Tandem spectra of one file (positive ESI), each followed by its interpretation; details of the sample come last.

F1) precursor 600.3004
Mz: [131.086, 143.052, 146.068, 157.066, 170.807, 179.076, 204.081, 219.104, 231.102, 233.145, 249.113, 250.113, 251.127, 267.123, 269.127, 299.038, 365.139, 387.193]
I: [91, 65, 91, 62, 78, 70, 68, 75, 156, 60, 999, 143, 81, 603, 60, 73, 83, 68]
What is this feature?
Ion formula probably C29H46NO12+. A better scan would help confirm this. Confidence 0.79. RT 2.7 min.
Peak formulas, by exact mass: m/z 131.086 C10H11+; m/z 204.081 C15H10N+; m/z 231.102 C14H15O3+; m/z 249.113 C14H17O4+; m/z 251.127 C14H19O4+; m/z 267.123 C14H19O5+; m/z 299.038 C12H11O9+; m/z 365.139 C15H25O10+

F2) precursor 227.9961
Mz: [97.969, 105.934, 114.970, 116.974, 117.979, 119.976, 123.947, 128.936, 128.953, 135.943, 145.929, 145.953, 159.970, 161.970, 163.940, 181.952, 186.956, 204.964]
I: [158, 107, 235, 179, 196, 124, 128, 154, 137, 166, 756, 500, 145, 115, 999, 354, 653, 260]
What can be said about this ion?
Likely inorganic or metal-containing ion. Confidence 0.80. RT 10.0 min.

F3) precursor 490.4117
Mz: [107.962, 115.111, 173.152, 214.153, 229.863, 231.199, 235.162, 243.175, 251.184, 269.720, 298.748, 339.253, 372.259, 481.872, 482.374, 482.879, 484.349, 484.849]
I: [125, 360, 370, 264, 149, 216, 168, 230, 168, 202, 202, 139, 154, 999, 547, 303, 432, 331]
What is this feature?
Ion formula probably C27H56NO6+. A better scan would help confirm this. Some main peaks are unassigned, so the spectrum may be mixed. RT 8.1 min.

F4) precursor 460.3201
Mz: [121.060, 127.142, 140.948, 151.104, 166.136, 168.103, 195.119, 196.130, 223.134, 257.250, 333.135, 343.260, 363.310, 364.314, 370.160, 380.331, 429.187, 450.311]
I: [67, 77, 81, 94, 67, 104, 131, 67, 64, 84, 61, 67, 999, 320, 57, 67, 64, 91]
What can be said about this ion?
Ion formula probably C22H47NNaO7+. Another ion of the same compound would help confirm this. Confidence 0.82. RT 6.4 min.
Peak formulas, by exact mass: m/z 168.103 C9H14NO2+; m/z 363.310 C20H43O5+ (loss of C2H4NNaO2)

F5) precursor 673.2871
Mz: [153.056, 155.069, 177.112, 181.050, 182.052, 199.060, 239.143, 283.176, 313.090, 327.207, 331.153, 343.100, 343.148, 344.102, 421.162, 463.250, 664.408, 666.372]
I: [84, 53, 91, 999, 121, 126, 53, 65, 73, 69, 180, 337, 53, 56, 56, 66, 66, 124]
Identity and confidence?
Ion formula probably C35H45O13+. Confidence 0.57. RT 3.5 min.
Peak formulas, by exact mass: m/z 153.056 C8H9O3+; m/z 155.069 C8H11O3+; m/z 177.112 C8H17O4+; m/z 181.050 C9H9O4+; m/z 199.060 C9H11O5+; m/z 239.143 C17H19O+; m/z 283.176 C12H27O7+; m/z 313.090 C14H17O8+; m/z 327.207 C25H27+; m/z 331.153 C19H23O5+; m/z 343.100 C15H19O9+; m/z 343.148 C27H19+; m/z 421.162 C25H25O6+
Ranked candidates for C35H44O13 [M+H]+: COc1cc(C(=O)OC2C(OCC3(C)CCCC4(C)C5=C(CCC34)C(=O)C3=C(C)C(=O)OC3C5)OC(CO)C(O)C2O)cc(OC)c1O, p=0.19; something else, p=0.81

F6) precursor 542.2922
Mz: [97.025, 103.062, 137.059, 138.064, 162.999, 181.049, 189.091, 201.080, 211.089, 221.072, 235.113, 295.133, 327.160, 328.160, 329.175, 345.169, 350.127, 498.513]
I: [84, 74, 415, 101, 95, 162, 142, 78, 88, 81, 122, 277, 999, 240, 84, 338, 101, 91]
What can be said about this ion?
Ion formula probably C27H44NO10+. The call may need more than this one scan. Confidence 0.57. RT 3.0 min.
Peak formulas, by exact mass: m/z 137.059 C8H9O2+; m/z 181.049 C9H9O4+; m/z 189.091 C12H13O2+; m/z 327.160 C13H27O9+; m/z 328.160 C12H26NO9+; m/z 329.175 C13H29O9+

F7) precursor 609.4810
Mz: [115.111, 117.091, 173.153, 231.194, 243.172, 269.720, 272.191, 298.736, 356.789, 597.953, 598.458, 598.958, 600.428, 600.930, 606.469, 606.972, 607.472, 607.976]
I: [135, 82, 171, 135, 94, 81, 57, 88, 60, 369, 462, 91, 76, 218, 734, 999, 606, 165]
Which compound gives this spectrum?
Ion formula probably C35H65N2O6+. Another ion of the same compound would help confirm this. RT 8.8 min.

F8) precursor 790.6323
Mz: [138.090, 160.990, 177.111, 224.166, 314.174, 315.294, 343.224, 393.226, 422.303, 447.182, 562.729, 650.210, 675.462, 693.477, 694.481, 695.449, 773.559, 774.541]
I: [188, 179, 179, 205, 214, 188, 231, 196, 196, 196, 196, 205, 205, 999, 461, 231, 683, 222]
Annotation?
Ion formula probably C44H89NO8P+. RT 6.7 min.

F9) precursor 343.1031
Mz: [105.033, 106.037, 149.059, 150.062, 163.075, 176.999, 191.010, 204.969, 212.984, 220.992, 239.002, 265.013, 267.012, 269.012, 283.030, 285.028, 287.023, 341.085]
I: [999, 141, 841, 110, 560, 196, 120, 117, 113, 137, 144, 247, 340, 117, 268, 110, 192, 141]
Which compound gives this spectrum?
Probably not a sample metabolite as such: calcium adduct ion, CaC18H23O2S+. Confidence 0.55. RT 5.4 min.

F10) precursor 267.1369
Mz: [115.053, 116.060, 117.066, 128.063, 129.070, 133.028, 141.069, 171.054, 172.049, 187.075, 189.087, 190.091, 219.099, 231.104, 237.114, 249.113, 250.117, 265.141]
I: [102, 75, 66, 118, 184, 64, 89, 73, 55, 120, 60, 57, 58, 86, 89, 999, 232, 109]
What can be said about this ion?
Likely metal adduct ion. Confidence 0.64. RT 2.9 min.

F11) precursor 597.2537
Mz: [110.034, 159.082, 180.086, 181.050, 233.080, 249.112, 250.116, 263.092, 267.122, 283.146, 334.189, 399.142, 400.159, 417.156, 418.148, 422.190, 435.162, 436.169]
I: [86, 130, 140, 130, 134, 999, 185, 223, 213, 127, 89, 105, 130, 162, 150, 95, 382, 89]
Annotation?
Ion formula probably C29H41O13+. Confidence 0.59. RT 2.9 min.
Peak formulas, by exact mass: m/z 181.050 C9H9O4+; m/z 233.080 C13H13O4+; m/z 249.112 C14H17O4+; m/z 263.092 C14H15O5+; m/z 267.122 C14H19O5+; m/z 283.146 C22H19+; m/z 435.162 C22H27O9+
Ranked candidates for C29H40O13 [M+H]+: COc1cc(C2c3c(cc(OC)c(OC4OC(CO)C(O)C(O)C4O)c3OC)CC(CO)C2CO)cc(OC)c1OC, p=0.09; COc1cc(C2c3cc(OC)c(OC4OC(CO)C(O)C(O)C4O)c(OC)c3CC(CO)C2CO)cc(OC)c1OC (in silico), p=0.05; COc1cc(C2c3c(cc(OC)c(O)c3OC)CC(CO)C2COC2OC(CCO)C(O)C(O)C2O)cc(OC)c1O, p=0.04; something else, p=0.82

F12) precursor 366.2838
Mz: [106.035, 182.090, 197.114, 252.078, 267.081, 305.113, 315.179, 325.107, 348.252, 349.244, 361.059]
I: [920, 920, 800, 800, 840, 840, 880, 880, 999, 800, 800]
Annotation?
Ion formula probably C18H40NO6+. A better scan would help confirm this. RT 4.5 min.

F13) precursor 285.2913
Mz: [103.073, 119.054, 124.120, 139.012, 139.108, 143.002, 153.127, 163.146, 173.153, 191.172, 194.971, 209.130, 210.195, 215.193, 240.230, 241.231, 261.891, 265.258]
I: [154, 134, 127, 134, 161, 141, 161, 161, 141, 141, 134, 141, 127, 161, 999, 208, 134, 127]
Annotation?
Ion formula probably C17H37N2O+. A better scan would help confirm this. Some main peaks are unassigned, so the spectrum may be mixed. RT 4.6 min.

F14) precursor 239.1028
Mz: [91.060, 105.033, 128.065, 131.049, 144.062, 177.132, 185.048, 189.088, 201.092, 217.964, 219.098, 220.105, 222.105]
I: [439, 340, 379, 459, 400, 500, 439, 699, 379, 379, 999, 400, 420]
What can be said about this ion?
Ion formula probably C11H15N2O4+. A better scan would help confirm this. RT 2.7 min.

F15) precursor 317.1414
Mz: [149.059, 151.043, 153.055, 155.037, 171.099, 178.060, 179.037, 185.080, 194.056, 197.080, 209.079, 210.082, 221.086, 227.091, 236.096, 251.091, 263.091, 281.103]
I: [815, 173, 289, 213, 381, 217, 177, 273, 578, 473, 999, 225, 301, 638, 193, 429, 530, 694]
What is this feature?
Probably not a sample metabolite as such: calcium adduct ion, CaC15H26O3Na+. Confidence 0.56. RT 2.3 min.

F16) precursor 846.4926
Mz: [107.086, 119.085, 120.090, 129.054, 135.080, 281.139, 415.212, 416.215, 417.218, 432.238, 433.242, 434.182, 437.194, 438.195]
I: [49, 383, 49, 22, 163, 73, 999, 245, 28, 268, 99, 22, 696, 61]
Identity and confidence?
Tentatively Asimadoline, CN(C(=O)C(c1ccccc1)c1ccccc1)C(CN1CCC(O)C1)c1ccccc1 or a related isomer (C27H30N2O2, [2M+NH4]+). Another ion of the same compound would help confirm this. Confidence 0.53. RT 5.2 min.
Peak formulas, by exact mass: m/z 107.086 C8H11+; m/z 119.085 C9H11+; m/z 135.080 C9H11O+; m/z 281.139 C16H17N4O+

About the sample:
Organism or sample type: Homo sapiens
Mass spectrometer: maXis
Material: skin swab
Dataset: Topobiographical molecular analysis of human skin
